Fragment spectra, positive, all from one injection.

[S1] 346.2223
60.0549:4 84.0807:5[C5H10N+] 102.0911:100[C5H12NO+] 120.1327:4 123.1168:29[C9H15+] 346.2212:34[C17H32NO6+ (precursor)]
Result: Tentative composition C17H32NO6+. A better scan would help confirm this. Estimated probability 0.74. RT 1.0 min.

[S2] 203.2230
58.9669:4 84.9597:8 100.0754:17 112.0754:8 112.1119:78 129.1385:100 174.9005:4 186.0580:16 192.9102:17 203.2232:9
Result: [M+H]+ of C10H26N4; best candidate, uncertain: Spermine, NCCCNCCCCNCCCN. RT 1.0 min.

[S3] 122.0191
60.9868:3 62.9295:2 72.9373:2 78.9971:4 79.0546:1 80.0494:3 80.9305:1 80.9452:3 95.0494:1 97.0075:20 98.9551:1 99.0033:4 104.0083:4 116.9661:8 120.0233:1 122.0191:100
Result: Losses from the precursor: H2O to 104.0083. RT 1.0 min.

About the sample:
Species: Mus musculus
Acquired on: Q Exactive
Preparation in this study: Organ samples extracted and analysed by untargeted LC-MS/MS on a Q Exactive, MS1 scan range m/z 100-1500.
Sex: female
Data set: ABX 3D Mouse Plates 22-28
